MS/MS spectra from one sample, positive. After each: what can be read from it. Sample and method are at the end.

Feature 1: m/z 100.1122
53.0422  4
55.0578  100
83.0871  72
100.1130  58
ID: Composition C6H14N+; not identified further. RT 299 s.

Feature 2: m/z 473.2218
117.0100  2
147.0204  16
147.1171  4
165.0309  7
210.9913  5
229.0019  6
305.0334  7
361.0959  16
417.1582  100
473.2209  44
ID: Ranked ion formulas (unconfirmed): C23H39O6P2+ (score 0.27, explains 97%). Losses from the precursor: C4H8 to 417.1582. RT 271 s.

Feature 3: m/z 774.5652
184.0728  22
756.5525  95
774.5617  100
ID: Probably PC 34:2;O, C42H80NO9P, as [M+H]+. (p = 0.75). RT 262 s.
Annotated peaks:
  m/z 184.0728 C5H15NO4P+
  m/z 756.5525 C42H79NO8P+
  m/z 774.5617 precursor

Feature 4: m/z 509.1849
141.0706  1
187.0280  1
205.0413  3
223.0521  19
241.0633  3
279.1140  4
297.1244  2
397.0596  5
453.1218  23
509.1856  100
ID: Likely metal adduct ion. (p = 0.66). RT 281 s.

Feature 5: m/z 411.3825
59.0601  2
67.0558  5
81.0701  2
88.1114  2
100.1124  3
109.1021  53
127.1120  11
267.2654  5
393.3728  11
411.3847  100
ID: Tentative composition C26H51O3+. A better scan would help confirm this. (p = 0.77). RT 273 s.
Annotated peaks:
  m/z 81.0701 C6H9+
  m/z 109.1021 C8H13+
  m/z 127.1120 C8H15O+
  m/z 393.3728 C26H49O2+
  m/z 411.3847 precursor

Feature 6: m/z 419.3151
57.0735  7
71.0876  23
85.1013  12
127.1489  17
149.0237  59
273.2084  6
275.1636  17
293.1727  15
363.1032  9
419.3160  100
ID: Ion C26H43O4+, likely [M+H]+ of C26H42O4; structure open. Class: Benzene and substituted derivatives. A better scan would help confirm this. (p = 0.84). RT 276 s.
Annotated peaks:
  m/z 85.1013 C6H13+
  m/z 127.1489 C9H19+
  m/z 149.0237 C8H5O3+
  m/z 275.1636 C17H23O3+
  m/z 419.3160 precursor
Structure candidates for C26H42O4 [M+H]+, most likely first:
  25% Diisononyl phthalate, CC(C)CCCCCCOC(=O)c1ccccc1C(=O)OCCCCCCC(C)C
  6% Bis(3,5,5-trimethylhexyl) phthalate, CC(CCOC(=O)c1ccccc1C(=O)OCCC(C)CC(C)(C)C)CC(C)(C)C
  4% bis(4,6-dimethylheptyl) benzene-1,2-dicarboxylate, CC(C)CC(C)CCCOC(=O)c1ccccc1C(=O)OCCCC(C)CC(C)C
  3% bis(4,5-dimethylheptyl) benzene-1,2-dicarboxylate, CCC(C)C(C)CCCOC(=O)c1ccccc1C(=O)OCCCC(C)C(C)CC
  62% none of these

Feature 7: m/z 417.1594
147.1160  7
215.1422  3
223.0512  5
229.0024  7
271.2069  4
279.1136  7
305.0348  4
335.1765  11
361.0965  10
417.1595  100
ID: [M+H]+ of C19H30O6P2, probably CC(C)(C)c1ccc(OP2OCC3(COP(O)OC3)CO2)c(C(C)(C)C)c1. (p = 0.79). RT 271 s.
Annotated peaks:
  m/z 147.1160 C11H15+
  m/z 215.1422 C15H19O+
  m/z 229.0024 C5H11O6P2+ from *OP1OCC2(COP(O)OC2)CO1
  m/z 305.0348 C11H15O6P2+
  m/z 335.1765 C19H28O3P+
  m/z 361.0965 C15H23O6P2+
  m/z 417.1595 precursor
Structure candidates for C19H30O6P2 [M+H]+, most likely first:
  79% CC(C)(C)c1ccc(OP2OCC3(COP(O)OC3)CO2)c(C(C)(C)C)c1
  21% none of these

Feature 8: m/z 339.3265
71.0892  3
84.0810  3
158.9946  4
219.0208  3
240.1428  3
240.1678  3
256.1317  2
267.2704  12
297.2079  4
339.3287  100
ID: By mass alone: 84.0810 C5H10N+. RT 291 s.

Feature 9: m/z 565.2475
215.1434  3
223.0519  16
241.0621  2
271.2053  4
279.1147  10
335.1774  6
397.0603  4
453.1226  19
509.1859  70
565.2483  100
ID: Tentative composition C29H43O7P2+. (p = 0.58). RT 279 s.
Annotated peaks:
  m/z 223.0519 C11H12O3P+
  m/z 271.2053 C19H27O+
  m/z 279.1147 C15H20O3P+
  m/z 335.1774 C19H28O3P+
  m/z 397.0603 C17H19O7P2+
  m/z 453.1226 C21H27O7P2+
  m/z 509.1859 C25H35O7P2+
  m/z 565.2483 precursor

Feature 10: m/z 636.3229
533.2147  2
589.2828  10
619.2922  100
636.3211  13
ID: Not annotated. RT 251 s.

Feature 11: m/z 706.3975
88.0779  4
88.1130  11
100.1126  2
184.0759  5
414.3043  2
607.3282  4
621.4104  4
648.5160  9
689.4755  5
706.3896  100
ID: By mass alone: 100.1126 C6H14N+, 88.1130 C5H14N+. RT 257 s.

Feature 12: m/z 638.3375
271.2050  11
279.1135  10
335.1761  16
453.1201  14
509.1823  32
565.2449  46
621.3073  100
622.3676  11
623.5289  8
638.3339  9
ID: Tentative composition C33H54NO7P2+. (p = 0.59). RT 281 s.
Annotated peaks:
  m/z 271.2050 C19H27O+
  m/z 453.1201 C21H27O7P2+
  m/z 565.2449 C29H43O7P2+
  m/z 621.3073 C33H51O7P2+
  m/z 638.3339 precursor
Structure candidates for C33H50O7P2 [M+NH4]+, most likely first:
  39% CC(C)(C)c1ccc(OP2OCC3(CO2)COP(=O)(Oc2ccc(C(C)(C)C)cc2C(C)(C)C)OC3)c(C(C)(C)C)c1
  61% none of these

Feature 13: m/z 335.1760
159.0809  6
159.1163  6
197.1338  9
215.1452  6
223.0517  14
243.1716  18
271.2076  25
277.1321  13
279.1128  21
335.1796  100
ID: Tentative composition C19H28O3P+. May be an in-source fragment. RT 275 s.

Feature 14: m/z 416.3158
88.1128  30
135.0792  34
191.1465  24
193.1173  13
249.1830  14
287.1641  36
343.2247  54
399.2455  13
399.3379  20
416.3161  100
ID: Composition C26H42NO3+; not identified further. A better scan would help confirm this. RT 259 s.

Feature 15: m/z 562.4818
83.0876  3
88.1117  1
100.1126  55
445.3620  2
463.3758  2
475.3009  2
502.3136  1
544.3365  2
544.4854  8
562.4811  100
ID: Ranked ion formulas (unconfirmed): C35H64NO4+ (score 0.30, explains 40%). By mass alone: 100.1126 C6H14N+. RT 300 s.

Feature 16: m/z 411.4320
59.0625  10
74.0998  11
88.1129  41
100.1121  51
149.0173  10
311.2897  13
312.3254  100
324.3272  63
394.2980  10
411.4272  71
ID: Ranked ion formulas (unconfirmed): C26H55N2O+ (score 0.20, explains 40%). By mass alone: 100.1121 C6H14N+, 88.1129 C5H14N+. RT 264 s.

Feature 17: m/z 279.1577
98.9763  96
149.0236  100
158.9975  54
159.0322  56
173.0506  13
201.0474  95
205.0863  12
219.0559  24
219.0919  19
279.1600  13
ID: Probably not a sample metabolite as such: calcium adduct ion, CaC10H27N2O4+. (p = 0.73). RT 296 s.

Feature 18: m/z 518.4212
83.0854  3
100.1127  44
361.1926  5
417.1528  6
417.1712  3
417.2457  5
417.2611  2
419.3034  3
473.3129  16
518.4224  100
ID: By mass alone: 100.1127 C6H14N+, 83.0854 C6H11+. RT 276 s.

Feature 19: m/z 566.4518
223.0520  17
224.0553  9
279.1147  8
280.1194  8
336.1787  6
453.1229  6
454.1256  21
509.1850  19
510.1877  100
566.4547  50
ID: Tentative composition C30H65NO6P+. RT 281 s.

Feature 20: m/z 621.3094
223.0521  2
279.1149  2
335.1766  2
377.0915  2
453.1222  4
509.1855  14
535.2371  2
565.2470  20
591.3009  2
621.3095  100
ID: Ion C33H51O7P2+, likely [M+H]+ of C33H50O7P2; structure open. (p = 0.88). RT 292 s.
Annotated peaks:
  m/z 223.0521 C11H12O3P+
  m/z 279.1149 C15H20O3P+
  m/z 377.0915 C15H23O7P2+
  m/z 453.1222 C21H27O7P2+
  m/z 509.1855 C25H35O7P2+
  m/z 535.2371 C28H41O6P2+
  m/z 565.2470 C29H43O7P2+
  m/z 591.3009 C32H49O6P2+
  m/z 621.3095 precursor
Structure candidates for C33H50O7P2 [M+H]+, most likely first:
  30% CC(C)(C)c1ccc(OP2OCC3(CO2)COP(=O)(Oc2ccc(C(C)(C)C)cc2C(C)(C)C)OC3)c(C(C)(C)C)c1
  4% CC(C)(C)c1ccc(OP2(=O)OCC3(CO2)COP(=O)(c2ccc(C(C)(C)C)cc2C(C)(C)C)OC3)c(C(C)(C)C)c1 (in silico)
  66% none of these

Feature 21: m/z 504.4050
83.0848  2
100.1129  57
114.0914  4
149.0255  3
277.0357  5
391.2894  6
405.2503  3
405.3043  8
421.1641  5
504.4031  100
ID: Tentative composition C31H54NO4+. (p = 0.62). RT 259 s.
Annotated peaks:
  m/z 100.1129 C6H14N+
  m/z 114.0914 C6H12NO+
  m/z 504.4031 precursor

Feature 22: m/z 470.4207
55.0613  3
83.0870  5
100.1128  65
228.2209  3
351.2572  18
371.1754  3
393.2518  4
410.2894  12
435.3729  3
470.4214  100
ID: Composition C28H56NO4+; not identified further. A better scan would help confirm this. (p = 0.94). RT 251 s.
Annotated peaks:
  m/z 100.1128 C6H14N+
  m/z 470.4214 precursor

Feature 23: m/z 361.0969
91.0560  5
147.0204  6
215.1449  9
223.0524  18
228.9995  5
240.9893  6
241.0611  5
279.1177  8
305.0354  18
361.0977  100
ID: Tentative composition C15H23O6P2+. May be an in-source fragment. RT 273 s.

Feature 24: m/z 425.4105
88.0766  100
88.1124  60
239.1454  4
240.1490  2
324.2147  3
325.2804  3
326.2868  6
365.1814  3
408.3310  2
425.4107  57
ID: Ranked ion formulas (unconfirmed): C26H53N2O2+ (score 0.58, explains 46%). Top candidate: [M+H]+ of C26H52N2O2. Assuming C26H53N2O2+: fragments: 88.1124 C5H14N+, 88.0766 C4H10NO+. RT 269 s.

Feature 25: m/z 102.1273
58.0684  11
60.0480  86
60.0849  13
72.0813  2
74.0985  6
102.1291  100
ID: Tentative composition C6H16N+. Some main peaks are unassigned, so the spectrum may be mixed. RT 296 s.

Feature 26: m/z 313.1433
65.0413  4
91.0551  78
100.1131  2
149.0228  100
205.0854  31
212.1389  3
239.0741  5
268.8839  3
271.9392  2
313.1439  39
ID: Likely Benzyl butyl phthalate, CCCCOC(=O)c1ccccc1C(=O)OCc1ccccc1 or a close isomer (C19H20O4, [M+H]+). (p = 0.81). RT 299 s.
Annotated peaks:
  m/z 91.0551 C7H7+
  m/z 149.0228 C8H5O3+
  m/z 205.0854 C12H13O3+
  m/z 313.1439 precursor
Structure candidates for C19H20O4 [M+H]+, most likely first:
  45% Benzyl butyl phthalate, CCCCOC(=O)c1ccccc1C(=O)OCc1ccccc1
  55% none of these

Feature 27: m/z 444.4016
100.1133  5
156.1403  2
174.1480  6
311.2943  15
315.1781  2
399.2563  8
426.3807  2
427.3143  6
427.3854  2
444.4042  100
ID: Tentative composition C26H54NO4+. A better scan would help confirm this. RT 265 s.

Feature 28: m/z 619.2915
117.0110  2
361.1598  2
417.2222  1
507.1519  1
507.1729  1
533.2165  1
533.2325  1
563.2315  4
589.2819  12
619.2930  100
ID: Losses from the precursor: CH2O to 589.2819, C4H8 to 563.2315. RT 256 s.

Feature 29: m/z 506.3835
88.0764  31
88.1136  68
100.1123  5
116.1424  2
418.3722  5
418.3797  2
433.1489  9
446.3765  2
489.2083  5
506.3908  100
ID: By mass alone: 100.1123 C6H14N+, 88.0764 C4H10NO+. RT 291 s.

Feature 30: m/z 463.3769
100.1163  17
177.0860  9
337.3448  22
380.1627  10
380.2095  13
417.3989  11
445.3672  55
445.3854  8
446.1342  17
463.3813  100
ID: Composition C29H51O4+; not identified further. A better scan would help confirm this. RT 296 s.

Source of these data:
Sample origin: Homo sapiens
Treatment: peak exercise
Method: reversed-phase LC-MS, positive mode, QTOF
Material: plasma
Clinical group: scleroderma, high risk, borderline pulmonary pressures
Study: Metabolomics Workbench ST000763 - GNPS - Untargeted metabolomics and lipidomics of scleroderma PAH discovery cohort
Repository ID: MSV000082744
